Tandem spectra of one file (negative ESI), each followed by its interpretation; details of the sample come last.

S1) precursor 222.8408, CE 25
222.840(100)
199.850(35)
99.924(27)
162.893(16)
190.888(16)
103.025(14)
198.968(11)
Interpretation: Likely inorganic or metal-containing ion. A better scan would help confirm this. (p = 0.77) The spectrum may be mixed. Observed at 142 s.

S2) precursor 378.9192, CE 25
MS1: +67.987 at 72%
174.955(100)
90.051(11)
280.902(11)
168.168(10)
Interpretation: Likely inorganic or metal-containing ion. (p = 0.65). Observed at 127 s.

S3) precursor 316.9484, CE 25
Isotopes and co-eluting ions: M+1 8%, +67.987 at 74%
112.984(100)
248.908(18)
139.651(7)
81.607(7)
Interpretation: Likely inorganic or metal-containing ion. (p = 0.80). Observed at 141 s.

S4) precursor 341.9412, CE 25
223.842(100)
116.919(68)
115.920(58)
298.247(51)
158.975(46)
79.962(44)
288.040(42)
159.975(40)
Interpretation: Likely inorganic or metal-containing ion. (p = 0.80). Observed at 140 s.

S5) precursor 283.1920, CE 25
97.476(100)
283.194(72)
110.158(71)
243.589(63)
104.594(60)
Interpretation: Tentative composition C16H27O4-. A better scan would help confirm this. Much of the strong signal is not assigned to this ion. The spectrum may be mixed. Observed at 139 s.

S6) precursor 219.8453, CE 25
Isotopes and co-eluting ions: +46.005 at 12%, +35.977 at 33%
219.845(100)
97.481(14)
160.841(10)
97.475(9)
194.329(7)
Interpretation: Likely inorganic or metal-containing ion. A better scan would help confirm this. (p = 0.78). Observed at 149 s.

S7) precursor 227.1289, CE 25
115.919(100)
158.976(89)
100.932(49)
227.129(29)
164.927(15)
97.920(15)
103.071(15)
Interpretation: Likely inorganic or metal-containing ion. (p = 0.80) The spectrum may be mixed. Observed at 143 s.

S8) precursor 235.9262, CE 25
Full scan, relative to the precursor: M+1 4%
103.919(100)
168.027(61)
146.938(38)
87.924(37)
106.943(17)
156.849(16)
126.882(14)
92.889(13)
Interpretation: Likely inorganic or metal-containing ion. (p = 0.80). Observed at 137 s.

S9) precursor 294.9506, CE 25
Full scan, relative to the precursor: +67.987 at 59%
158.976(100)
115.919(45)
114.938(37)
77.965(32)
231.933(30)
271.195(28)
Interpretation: Likely inorganic or metal-containing ion. (p = 0.65). Observed at 129 s.

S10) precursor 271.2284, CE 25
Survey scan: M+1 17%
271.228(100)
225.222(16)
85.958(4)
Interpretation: Tentative composition C16H31O3-. A better scan would help confirm this. (p = 0.87). Observed at 147 s.
Annotated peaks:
225.222 = C15H29O- (CH2O2 lost)
271.228 = precursor

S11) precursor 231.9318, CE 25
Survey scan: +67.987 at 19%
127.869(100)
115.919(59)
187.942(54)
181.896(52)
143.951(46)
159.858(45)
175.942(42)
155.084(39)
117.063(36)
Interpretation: Likely inorganic or metal-containing ion. (p = 0.80). Observed at 136 s.

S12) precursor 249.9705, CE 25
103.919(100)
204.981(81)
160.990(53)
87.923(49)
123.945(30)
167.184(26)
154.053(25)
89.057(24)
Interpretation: Likely inorganic or metal-containing ion. (p = 0.80) The spectrum may be mixed. Observed at 135 s.

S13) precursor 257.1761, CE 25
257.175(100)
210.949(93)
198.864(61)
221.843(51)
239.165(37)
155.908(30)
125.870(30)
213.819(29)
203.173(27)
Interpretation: Likely inorganic or metal-containing ion. (p = 0.80) The spectrum may be mixed. Observed at 128 s.

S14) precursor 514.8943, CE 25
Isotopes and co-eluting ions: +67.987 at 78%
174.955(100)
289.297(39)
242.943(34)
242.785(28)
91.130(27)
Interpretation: Likely inorganic or metal-containing ion. (p = 0.65). Observed at 148 s.

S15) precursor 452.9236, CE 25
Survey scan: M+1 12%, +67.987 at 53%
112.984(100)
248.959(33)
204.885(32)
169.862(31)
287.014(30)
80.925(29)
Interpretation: Likely inorganic or metal-containing ion. (p = 0.65). Observed at 132 s.

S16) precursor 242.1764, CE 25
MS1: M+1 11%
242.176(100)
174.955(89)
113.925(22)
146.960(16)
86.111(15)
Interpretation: Likely inorganic or metal-containing ion. A better scan would help confirm this. (p = 0.78). Observed at 146 s.

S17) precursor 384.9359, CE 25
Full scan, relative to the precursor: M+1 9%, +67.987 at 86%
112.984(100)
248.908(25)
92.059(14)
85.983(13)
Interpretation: Likely inorganic or metal-containing ion. (p = 0.65). Observed at 129 s.

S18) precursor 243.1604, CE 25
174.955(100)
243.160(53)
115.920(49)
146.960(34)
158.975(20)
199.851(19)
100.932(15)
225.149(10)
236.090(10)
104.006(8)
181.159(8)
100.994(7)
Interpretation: Tentative composition C13H23O4-. Much of the strong signal is not assigned to this ion. The spectrum may be mixed. Observed at 134 s.

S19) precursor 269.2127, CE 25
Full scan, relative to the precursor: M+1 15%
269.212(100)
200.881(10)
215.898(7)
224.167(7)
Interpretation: Ion formula C16H29O3-; adduct and structure open. A better scan would help confirm this. Observed at 140 s.

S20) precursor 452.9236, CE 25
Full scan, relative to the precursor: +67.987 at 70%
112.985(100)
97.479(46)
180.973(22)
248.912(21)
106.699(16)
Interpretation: Likely inorganic or metal-containing ion. (p = 0.80). Observed at 153 s.

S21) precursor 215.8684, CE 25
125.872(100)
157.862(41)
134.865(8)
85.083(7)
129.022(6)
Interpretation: Likely inorganic or metal-containing ion. A better scan would help confirm this. (p = 0.78). Observed at 129 s.

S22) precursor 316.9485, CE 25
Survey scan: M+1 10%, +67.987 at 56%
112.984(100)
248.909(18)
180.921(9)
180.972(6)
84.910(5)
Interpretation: Likely inorganic or metal-containing ion. (p = 0.80). Observed at 148 s.

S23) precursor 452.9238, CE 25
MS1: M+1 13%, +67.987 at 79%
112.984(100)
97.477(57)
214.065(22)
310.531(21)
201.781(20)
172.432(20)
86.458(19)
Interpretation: Likely inorganic or metal-containing ion. A better scan would help confirm this. (p = 0.78). Observed at 146 s.

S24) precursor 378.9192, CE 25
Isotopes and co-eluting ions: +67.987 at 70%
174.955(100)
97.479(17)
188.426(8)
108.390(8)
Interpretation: Likely inorganic or metal-containing ion. A better scan would help confirm this. (p = 0.78). Observed at 141 s.

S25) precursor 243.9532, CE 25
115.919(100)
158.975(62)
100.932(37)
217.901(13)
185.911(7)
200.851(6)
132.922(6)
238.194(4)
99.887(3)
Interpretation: Likely inorganic or metal-containing ion. (p = 0.80). Observed at 130 s.

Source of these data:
Species: Homo sapiens
Mass spectrometer: Thermo Q Exactive Orbitrap
Sample: blank injection
Strain: RCC4
Material: renal cancer cells
Method: negative ion mode
Extract: methanol-chloroform lipid extraction
Medium: DMEM with 10% fetal bovine serum
Genotype: control shRNA (shNC)
Title: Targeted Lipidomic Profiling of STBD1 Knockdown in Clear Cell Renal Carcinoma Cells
